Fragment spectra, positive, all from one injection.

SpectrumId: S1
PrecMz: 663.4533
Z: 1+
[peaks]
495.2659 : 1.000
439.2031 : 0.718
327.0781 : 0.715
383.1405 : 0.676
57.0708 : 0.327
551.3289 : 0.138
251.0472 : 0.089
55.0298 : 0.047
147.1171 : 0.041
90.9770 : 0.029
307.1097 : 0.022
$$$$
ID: Ion formula C42H64O4P+; adduct and structure open. Elutes at 26.0 min.

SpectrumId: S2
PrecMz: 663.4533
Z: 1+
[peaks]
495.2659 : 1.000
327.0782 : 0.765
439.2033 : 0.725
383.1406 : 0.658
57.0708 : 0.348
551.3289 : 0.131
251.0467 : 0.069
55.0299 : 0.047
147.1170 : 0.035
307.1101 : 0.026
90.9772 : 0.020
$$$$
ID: Ion formula C42H64O4P+; adduct and structure open. Elutes at 26.1 min.

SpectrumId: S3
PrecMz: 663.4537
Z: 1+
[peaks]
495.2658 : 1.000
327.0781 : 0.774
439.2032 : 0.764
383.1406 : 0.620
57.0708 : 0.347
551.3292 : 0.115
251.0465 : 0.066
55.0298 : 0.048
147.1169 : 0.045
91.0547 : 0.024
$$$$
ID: Ion formula C42H64O4P+; adduct and structure open. Elutes at 26.1 min.

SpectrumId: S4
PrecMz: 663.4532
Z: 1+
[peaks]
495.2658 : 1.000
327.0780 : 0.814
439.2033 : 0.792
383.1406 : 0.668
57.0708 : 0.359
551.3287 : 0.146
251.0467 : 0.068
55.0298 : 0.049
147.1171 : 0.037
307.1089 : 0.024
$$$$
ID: Ion formula C42H64O4P+; adduct and structure open. Elutes at 26.2 min.

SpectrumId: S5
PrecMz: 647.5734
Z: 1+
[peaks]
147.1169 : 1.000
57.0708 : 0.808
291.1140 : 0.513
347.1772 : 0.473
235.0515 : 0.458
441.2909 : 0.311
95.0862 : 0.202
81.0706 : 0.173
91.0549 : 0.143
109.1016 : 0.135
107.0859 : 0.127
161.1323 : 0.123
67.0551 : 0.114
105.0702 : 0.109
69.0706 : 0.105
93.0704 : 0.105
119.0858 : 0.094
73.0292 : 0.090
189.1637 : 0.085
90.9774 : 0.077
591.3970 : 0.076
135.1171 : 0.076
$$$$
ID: Ion C43H76NaO2+, likely [M+Na]+ of C43H76O2; structure open. (p = 0.82). Elutes at 26.2 min.
Peak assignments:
  189.1637: C14H21+
  119.0858: C9H11+
  109.1016: C8H13+
  107.0859: C8H11+
  105.0702: C8H9+
  95.0862: C7H11+
  93.0704: C7H9+
  91.0549: C7H7+
  81.0706: C6H9+
  73.0292: C3H5O2+
  69.0706: C5H9+
  67.0551: C5H7+
  57.0708: C4H9+
Candidates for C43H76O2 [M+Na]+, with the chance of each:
  Cholesteryl palmitate, CCCCCCCCCCCCCCCC(=O)OC1CCC2(C)C(=CCC3C2CCC2(C)C(C(C)CCCC(C)C)CCC32)C1: 0.24
  CCCCCCCCCCCCCCCC(=O)OC1CCC2(C)C(=CCC3C2CCC2(C)C(CCCCCCCC)CCC32)C1: 0.03
  other: 0.73

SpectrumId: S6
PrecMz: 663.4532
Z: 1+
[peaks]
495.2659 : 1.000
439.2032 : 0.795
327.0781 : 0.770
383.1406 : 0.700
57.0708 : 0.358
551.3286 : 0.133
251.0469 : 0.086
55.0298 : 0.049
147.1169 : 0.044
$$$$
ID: Ion formula C42H64O4P+; adduct and structure open. Elutes at 26.2 min.

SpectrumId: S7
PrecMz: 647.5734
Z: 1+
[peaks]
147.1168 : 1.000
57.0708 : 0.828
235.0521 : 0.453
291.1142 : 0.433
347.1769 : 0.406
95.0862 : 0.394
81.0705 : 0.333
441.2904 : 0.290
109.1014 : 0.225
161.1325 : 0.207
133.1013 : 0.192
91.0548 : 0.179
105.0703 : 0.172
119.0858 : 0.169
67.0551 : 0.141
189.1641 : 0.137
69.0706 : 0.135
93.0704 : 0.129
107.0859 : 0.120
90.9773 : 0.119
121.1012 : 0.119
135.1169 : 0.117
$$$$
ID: Ion C43H76NaO2+, likely [M+Na]+ of C43H76O2; structure open. (p = 0.82). Elutes at 26.3 min.
Peak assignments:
  189.1641: C14H21+
  119.0858: C9H11+
  109.1014: C8H13+
  107.0859: C8H11+
  105.0703: C8H9+
  95.0862: C7H11+
  93.0704: C7H9+
  91.0548: C7H7+
  81.0705: C6H9+
  69.0706: C5H9+
  67.0551: C5H7+
  57.0708: C4H9+
Candidates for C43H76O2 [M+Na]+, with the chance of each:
  Cholesteryl palmitate, CCCCCCCCCCCCCCCC(=O)OC1CCC2(C)C(=CCC3C2CCC2(C)C(C(C)CCCC(C)C)CCC32)C1: 0.24
  CCCCCCCCCCCCCCCC(=O)OC1CCC2(C)C(=CCC3C2CCC2(C)C(CCCCCCCC)CCC32)C1: 0.03
  other: 0.73

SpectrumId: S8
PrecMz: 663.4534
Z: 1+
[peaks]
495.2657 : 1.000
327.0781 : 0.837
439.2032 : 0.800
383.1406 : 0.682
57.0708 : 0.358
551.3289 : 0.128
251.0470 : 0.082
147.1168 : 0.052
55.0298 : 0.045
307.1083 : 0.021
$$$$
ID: Ion formula C42H64O4P+; adduct and structure open. Elutes at 26.3 min.

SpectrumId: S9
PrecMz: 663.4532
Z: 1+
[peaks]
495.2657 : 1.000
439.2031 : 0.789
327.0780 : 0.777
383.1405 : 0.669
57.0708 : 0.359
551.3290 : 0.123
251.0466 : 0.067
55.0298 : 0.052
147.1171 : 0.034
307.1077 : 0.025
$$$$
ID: Ion formula C42H64O4P+; adduct and structure open. Elutes at 26.4 min.

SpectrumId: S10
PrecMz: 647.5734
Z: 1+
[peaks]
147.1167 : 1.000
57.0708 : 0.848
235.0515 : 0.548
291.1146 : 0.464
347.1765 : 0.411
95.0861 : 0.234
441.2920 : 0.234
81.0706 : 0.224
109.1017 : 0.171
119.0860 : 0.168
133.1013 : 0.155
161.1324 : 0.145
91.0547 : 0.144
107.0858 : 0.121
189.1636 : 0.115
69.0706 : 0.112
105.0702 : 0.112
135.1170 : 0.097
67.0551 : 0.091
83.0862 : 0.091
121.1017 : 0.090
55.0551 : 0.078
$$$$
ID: Ion C43H76NaO2+, likely [M+Na]+ of C43H76O2; structure open. (p = 0.82). Elutes at 26.4 min.
Peak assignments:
  189.1636: C14H21+
  119.0860: C9H11+
  109.1017: C8H13+
  107.0858: C8H11+
  105.0702: C8H9+
  95.0861: C7H11+
  91.0547: C7H7+
  83.0862: C6H11+
  81.0706: C6H9+
  69.0706: C5H9+
  67.0551: C5H7+
  57.0708: C4H9+
  55.0551: C4H7+
Candidates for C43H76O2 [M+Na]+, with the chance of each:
  Cholesteryl palmitate, CCCCCCCCCCCCCCCC(=O)OC1CCC2(C)C(=CCC3C2CCC2(C)C(C(C)CCCC(C)C)CCC32)C1: 0.24
  CCCCCCCCCCCCCCCC(=O)OC1CCC2(C)C(=CCC3C2CCC2(C)C(CCCCCCCC)CCC32)C1: 0.03
  other: 0.73

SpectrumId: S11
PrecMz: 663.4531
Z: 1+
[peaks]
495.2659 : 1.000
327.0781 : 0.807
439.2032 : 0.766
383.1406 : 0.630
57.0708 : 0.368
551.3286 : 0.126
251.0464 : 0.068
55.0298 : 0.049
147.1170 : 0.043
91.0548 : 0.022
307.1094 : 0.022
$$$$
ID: Ion formula C42H64O4P+; adduct and structure open. Elutes at 26.4 min.

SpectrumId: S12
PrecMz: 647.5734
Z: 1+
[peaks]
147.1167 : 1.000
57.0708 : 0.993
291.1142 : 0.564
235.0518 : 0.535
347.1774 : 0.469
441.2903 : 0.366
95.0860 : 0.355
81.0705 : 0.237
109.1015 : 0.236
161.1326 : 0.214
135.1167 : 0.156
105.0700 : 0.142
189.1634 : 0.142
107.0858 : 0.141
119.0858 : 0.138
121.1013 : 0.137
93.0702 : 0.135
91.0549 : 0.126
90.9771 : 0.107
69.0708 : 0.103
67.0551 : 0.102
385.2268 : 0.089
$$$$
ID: Ion C43H76NaO2+, likely [M+Na]+ of C43H76O2; structure open. (p = 0.82). Elutes at 26.5 min.
Peak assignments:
  119.0858: C9H11+
  109.1015: C8H13+
  107.0858: C8H11+
  105.0700: C8H9+
  95.0860: C7H11+
  93.0702: C7H9+
  91.0549: C7H7+
  81.0705: C6H9+
  69.0708: C5H9+
  67.0551: C5H7+
  57.0708: C4H9+
Candidates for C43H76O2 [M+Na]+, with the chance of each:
  Cholesteryl palmitate, CCCCCCCCCCCCCCCC(=O)OC1CCC2(C)C(=CCC3C2CCC2(C)C(C(C)CCCC(C)C)CCC32)C1: 0.24
  CCCCCCCCCCCCCCCC(=O)OC1CCC2(C)C(=CCC3C2CCC2(C)C(CCCCCCCC)CCC32)C1: 0.03
  other: 0.73

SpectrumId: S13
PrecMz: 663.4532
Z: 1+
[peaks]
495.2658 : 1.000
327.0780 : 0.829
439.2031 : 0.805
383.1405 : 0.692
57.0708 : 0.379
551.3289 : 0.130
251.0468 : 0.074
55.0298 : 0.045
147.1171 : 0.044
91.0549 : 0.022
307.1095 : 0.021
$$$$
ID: Ion formula C42H64O4P+; adduct and structure open. Elutes at 26.5 min.

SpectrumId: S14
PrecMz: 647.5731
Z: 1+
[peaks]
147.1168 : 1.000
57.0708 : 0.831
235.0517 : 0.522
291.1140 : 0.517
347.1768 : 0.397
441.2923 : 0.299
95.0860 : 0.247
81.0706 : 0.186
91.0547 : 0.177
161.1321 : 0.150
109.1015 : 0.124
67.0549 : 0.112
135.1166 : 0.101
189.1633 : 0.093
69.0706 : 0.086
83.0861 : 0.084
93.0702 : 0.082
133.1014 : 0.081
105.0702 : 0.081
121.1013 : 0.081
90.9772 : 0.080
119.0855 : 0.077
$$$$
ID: Ion C43H76NaO2+, likely [M+Na]+ of C43H76O2; structure open. A better scan would help confirm this. (p = 0.76). Elutes at 26.6 min.
Peak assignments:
  119.0855: C9H11+
  109.1015: C8H13+
  105.0702: C8H9+
  95.0860: C7H11+
  93.0702: C7H9+
  91.0547: C7H7+
  83.0861: C6H11+
  81.0706: C6H9+
  69.0706: C5H9+
  67.0549: C5H7+
  57.0708: C4H9+
Candidates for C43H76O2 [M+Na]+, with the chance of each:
  Cholesteryl palmitate, CCCCCCCCCCCCCCCC(=O)OC1CCC2(C)C(=CCC3C2CCC2(C)C(C(C)CCCC(C)C)CCC32)C1: 0.17
  other: 0.83

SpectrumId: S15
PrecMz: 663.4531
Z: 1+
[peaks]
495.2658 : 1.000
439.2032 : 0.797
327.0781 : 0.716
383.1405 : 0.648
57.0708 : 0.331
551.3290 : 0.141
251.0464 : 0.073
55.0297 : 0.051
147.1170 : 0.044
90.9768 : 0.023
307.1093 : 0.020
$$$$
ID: Ion formula C42H64O4P+; adduct and structure open. Elutes at 26.6 min.

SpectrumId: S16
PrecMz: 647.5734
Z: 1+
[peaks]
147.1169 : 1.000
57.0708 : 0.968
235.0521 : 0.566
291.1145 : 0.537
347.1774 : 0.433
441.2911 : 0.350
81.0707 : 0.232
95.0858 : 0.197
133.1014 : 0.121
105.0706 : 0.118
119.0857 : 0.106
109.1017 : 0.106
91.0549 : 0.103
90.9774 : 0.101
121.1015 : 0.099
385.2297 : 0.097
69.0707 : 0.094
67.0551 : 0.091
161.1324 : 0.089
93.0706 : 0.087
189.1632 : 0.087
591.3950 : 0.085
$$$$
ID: Ion C43H76NaO2+, likely [M+Na]+ of C43H76O2; structure open. (p = 0.82). Elutes at 26.6 min.
Peak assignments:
  119.0857: C9H11+
  109.1017: C8H13+
  105.0706: C8H9+
  95.0858: C7H11+
  93.0706: C7H9+
  91.0549: C7H7+
  81.0707: C6H9+
  69.0707: C5H9+
  67.0551: C5H7+
  57.0708: C4H9+
Candidates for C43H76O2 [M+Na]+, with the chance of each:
  Cholesteryl palmitate, CCCCCCCCCCCCCCCC(=O)OC1CCC2(C)C(=CCC3C2CCC2(C)C(C(C)CCCC(C)C)CCC32)C1: 0.24
  CCCCCCCCCCCCCCCC(=O)OC1CCC2(C)C(=CCC3C2CCC2(C)C(CCCCCCCC)CCC32)C1: 0.03
  other: 0.73

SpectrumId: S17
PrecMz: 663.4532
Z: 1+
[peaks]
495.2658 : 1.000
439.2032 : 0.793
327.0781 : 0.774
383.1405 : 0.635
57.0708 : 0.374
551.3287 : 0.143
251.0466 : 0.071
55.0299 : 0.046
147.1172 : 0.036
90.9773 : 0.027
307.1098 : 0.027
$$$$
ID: Ion formula C42H64O4P+; adduct and structure open. Elutes at 26.7 min.

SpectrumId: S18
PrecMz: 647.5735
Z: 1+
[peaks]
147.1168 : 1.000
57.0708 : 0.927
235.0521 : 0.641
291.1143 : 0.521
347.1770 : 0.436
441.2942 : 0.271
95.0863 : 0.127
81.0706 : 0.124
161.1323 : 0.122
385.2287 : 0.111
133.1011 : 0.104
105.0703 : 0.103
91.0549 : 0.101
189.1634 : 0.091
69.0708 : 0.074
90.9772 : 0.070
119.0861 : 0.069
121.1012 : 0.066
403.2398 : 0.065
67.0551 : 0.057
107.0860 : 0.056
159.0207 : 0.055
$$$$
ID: Ion C43H76NaO2+, likely [M+Na]+ of C43H76O2; structure open. A better scan would help confirm this. (p = 0.76). Elutes at 26.7 min.
Peak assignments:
  119.0861: C9H11+
  107.0860: C8H11+
  105.0703: C8H9+
  95.0863: C7H11+
  91.0549: C7H7+
  81.0706: C6H9+
  69.0708: C5H9+
  67.0551: C5H7+
  57.0708: C4H9+
Candidates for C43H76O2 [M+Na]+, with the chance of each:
  Cholesteryl palmitate, CCCCCCCCCCCCCCCC(=O)OC1CCC2(C)C(=CCC3C2CCC2(C)C(C(C)CCCC(C)C)CCC32)C1: 0.17
  other: 0.83

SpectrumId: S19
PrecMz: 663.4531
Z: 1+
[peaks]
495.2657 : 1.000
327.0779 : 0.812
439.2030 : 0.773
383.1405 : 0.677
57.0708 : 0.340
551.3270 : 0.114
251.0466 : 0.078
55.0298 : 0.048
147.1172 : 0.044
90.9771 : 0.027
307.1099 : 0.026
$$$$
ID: Ion formula C42H64O4P+; adduct and structure open. Elutes at 26.7 min.

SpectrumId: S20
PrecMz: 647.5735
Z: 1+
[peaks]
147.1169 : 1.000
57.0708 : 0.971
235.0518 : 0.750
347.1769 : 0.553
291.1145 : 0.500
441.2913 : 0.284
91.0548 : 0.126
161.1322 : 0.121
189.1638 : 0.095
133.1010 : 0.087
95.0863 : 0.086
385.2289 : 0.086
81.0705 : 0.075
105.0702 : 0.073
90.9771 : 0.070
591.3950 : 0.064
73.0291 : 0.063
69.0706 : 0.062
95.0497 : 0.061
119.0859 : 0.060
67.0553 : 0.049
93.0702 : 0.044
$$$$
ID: Ion C43H76NaO2+, likely [M+Na]+ of C43H76O2; structure open. (p = 0.80). Elutes at 26.8 min.
Peak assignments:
  189.1638: C14H21+
  119.0859: C9H11+
  105.0702: C8H9+
  95.0863: C7H11+
  95.0497: C6H7O+
  93.0702: C7H9+
  91.0548: C7H7+
  81.0705: C6H9+
  73.0291: C3H5O2+
  69.0706: C5H9+
  67.0553: C5H7+
  57.0708: C4H9+
Candidates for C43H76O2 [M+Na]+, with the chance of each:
  Cholesteryl palmitate, CCCCCCCCCCCCCCCC(=O)OC1CCC2(C)C(=CCC3C2CCC2(C)C(C(C)CCCC(C)C)CCC32)C1: 0.24
  CCCCCCCCCCCCCCCC(=O)OC1CCC2(C)C(=CCC3C2CCC2(C)C(CCCCCCCC)CCC32)C1: 0.03
  other: 0.73

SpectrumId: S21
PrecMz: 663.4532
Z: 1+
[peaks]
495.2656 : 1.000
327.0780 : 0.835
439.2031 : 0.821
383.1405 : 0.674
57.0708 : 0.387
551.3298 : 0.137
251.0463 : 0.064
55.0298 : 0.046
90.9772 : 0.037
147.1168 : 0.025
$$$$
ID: Ion formula C42H64O4P+; adduct and structure open. Elutes at 26.8 min.

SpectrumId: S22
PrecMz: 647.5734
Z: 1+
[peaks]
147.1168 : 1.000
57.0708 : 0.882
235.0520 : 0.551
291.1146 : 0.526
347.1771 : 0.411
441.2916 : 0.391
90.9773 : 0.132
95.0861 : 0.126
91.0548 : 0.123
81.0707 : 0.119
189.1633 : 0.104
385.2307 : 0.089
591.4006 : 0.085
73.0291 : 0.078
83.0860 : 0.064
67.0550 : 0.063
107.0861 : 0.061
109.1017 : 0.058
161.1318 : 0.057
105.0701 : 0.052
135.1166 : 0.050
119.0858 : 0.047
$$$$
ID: Ion C43H76NaO2+, likely [M+Na]+ of C43H76O2; structure open. (p = 0.81). Elutes at 26.8 min.
Peak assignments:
  119.0858: C9H11+
  109.1017: C8H13+
  107.0861: C8H11+
  105.0701: C8H9+
  95.0861: C7H11+
  91.0548: C7H7+
  83.0860: C6H11+
  81.0707: C6H9+
  73.0291: C3H5O2+
  67.0550: C5H7+
  57.0708: C4H9+
Candidates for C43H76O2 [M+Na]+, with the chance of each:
  Cholesteryl palmitate, CCCCCCCCCCCCCCCC(=O)OC1CCC2(C)C(=CCC3C2CCC2(C)C(C(C)CCCC(C)C)CCC32)C1: 0.24
  CCCCCCCCCCCCCCCC(=O)OC1CCC2(C)C(=CCC3C2CCC2(C)C(CCCCCCCC)CCC32)C1: 0.03
  other: 0.73

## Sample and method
Study organism: Homo sapiens
Mass spectrometer: Q Exactive Plus
Study: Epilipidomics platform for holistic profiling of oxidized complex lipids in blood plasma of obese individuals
